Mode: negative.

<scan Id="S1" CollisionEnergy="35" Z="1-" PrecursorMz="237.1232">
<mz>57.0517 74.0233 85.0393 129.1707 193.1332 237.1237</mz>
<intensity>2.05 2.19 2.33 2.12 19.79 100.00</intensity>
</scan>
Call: The ion is C12H17N2O3-. A better scan would help confirm this. Eluted at 3.7 min.

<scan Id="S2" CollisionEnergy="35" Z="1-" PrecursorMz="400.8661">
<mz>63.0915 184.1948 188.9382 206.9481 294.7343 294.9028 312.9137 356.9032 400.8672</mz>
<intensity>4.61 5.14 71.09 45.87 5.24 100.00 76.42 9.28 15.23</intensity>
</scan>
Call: Reads as inorganic or metal-containing ion. Eluted at 3.7 min.

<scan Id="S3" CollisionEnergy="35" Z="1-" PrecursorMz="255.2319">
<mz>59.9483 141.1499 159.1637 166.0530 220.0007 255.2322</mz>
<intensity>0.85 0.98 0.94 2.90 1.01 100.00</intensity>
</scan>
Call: Best ion formula, uncertain: C16H31O2-. Eluted at 3.7 min.

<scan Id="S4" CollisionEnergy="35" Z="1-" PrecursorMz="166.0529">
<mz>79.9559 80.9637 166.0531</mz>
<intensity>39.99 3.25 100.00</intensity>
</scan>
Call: Reads as inorganic or metal-containing ion. A better scan would help confirm this. Eluted at 3.8 min.

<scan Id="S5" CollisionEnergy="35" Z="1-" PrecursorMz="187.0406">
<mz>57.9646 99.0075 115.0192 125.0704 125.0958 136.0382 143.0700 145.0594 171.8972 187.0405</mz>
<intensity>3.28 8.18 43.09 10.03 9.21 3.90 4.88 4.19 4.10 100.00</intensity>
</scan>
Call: Formula candidates: C11H7O3-, score 0.37. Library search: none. Eluted at 3.8 min.

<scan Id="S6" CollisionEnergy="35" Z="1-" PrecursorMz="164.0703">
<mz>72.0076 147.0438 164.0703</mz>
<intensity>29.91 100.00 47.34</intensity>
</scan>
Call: The ion is C9H10NO2-. A better scan would help confirm this. Eluted at 3.9 min.

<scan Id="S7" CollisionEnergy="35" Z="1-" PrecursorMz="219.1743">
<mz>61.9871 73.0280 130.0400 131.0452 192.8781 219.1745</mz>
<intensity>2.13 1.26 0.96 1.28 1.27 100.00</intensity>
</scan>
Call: Best ion formula, uncertain: C15H23O-. Eluted at 3.9 min.

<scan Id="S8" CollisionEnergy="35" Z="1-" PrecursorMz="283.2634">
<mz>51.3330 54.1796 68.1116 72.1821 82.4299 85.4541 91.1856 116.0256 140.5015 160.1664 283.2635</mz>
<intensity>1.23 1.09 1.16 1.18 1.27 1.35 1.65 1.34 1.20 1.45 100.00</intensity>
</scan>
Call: The ion is C18H35O2-. A better scan would help confirm this. Eluted at 4.0 min.

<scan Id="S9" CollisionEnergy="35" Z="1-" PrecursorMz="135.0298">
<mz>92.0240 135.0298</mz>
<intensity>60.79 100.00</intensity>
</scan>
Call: Best ion formula, uncertain: C4H7O5-. This ion alone may not settle the call. Eluted at 4.0 min.

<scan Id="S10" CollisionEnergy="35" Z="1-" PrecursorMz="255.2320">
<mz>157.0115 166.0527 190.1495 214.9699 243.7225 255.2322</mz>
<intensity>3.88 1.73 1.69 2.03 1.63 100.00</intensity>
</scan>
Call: Best ion formula, uncertain: C16H31O2-. Eluted at 4.1 min.

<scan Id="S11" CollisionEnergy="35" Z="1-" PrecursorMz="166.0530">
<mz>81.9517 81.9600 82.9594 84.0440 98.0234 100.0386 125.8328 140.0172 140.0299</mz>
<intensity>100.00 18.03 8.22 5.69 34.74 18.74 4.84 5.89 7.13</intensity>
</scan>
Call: Reads as inorganic or metal-containing ion. A better scan would help confirm this. Eluted at 4.1 min.

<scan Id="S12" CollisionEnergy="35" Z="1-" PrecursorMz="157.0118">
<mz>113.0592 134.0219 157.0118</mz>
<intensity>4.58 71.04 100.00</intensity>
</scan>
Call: Best ion formula, uncertain: C5H2N4NaO-. This ion alone may not settle the call. Eluted at 4.2 min.

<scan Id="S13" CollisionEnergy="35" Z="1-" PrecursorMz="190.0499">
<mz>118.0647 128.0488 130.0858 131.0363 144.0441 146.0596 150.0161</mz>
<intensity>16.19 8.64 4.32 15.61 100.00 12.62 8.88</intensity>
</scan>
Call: The ion is C10H8NO3-. Eluted at 4.2 min.

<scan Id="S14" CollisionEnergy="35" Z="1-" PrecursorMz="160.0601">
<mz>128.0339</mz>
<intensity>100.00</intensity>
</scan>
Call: The ion is C6H10NO4-. A better scan would help confirm this. Eluted at 4.2 min.

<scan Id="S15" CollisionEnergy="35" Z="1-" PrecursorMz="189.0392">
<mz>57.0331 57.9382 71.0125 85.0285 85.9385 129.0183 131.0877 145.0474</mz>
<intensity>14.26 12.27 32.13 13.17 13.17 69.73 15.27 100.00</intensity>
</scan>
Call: Best ion formula, uncertain: C7H9O6-. A better scan would help confirm this. Eluted at 4.3 min.

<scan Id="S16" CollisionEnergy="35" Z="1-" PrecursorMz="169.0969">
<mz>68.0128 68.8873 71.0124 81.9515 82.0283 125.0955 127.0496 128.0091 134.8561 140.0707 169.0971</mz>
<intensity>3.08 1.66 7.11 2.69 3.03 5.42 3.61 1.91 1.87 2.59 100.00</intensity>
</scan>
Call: Best ion formula, uncertain: C8H13N2O2-. The call may need more than this one scan. Eluted at 4.3 min.

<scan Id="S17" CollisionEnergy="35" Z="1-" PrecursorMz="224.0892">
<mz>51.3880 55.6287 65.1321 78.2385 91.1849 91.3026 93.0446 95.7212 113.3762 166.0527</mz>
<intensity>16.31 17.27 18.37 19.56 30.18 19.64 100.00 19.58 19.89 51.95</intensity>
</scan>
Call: Best ion formula, uncertain: C9H15NNaO4-. This ion alone may not settle the call. Much of the strong signal is not assigned to this ion. Eluted at 4.4 min.

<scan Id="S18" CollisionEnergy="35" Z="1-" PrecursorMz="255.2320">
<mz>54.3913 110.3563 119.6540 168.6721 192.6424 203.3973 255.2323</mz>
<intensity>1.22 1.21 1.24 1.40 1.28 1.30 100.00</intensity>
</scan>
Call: The ion is C16H31O2-. A better scan would help confirm this. Eluted at 4.5 min.

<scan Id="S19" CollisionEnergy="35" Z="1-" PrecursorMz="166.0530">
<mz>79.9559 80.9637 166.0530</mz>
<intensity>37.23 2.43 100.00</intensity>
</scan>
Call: Reads as inorganic or metal-containing ion. A better scan would help confirm this. Eluted at 4.5 min.

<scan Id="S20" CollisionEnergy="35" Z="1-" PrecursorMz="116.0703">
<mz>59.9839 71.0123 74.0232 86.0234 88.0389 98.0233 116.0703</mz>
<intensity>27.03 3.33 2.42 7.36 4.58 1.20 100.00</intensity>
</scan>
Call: Losses from the precursor: C2H4 to 88.0389, C2H7N to 71.0123. Formula: undetermined. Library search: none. Eluted at 4.5 min.

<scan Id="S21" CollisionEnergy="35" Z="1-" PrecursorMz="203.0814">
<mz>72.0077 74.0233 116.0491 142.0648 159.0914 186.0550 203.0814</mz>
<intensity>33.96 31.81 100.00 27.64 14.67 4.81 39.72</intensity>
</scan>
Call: Best ion formula, uncertain: C11H11N2O2-. The call may need more than this one scan. Eluted at 4.6 min.

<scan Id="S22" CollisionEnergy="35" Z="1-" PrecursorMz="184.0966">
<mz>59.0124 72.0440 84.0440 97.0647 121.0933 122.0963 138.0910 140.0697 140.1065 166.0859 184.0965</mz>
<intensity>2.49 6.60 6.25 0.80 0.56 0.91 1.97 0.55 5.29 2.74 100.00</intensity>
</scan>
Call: Losses from the precursor: H2O to 166.0859, CO2 to 140.1065, CH2O2 to 138.0910. Formula: undetermined. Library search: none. Eluted at 4.6 min.

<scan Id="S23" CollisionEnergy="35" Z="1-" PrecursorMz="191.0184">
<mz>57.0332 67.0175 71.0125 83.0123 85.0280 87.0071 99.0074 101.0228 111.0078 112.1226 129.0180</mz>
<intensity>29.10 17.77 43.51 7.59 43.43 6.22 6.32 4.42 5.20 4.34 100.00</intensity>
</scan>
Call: The ion is C6H7O7-. Eluted at 4.7 min.

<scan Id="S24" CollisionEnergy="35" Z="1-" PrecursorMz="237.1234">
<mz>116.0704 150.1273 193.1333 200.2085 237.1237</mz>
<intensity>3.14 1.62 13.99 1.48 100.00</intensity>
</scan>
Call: Best ion formula, uncertain: C12H17N2O3-. A better scan would help confirm this. Eluted at 4.7 min.

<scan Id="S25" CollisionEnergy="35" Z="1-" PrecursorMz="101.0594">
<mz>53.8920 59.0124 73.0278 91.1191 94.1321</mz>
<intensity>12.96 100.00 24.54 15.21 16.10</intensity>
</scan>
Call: Losses from the precursor: C3H6 to 59.0124. Formula: undetermined. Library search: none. The spectrum may be mixed. Eluted at 4.7 min.

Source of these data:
Sample origin: Mus musculus
Mass spectrometer: Thermo Q Exactive Orbitrap
Sample: material: placenta; genotype: wild type; method: HILIC, polarity switching, 13C-glucose tracing; chromatography: HILIC; SeQuant ZIC-HILIC (150 x 2.1mm,5um)
Study: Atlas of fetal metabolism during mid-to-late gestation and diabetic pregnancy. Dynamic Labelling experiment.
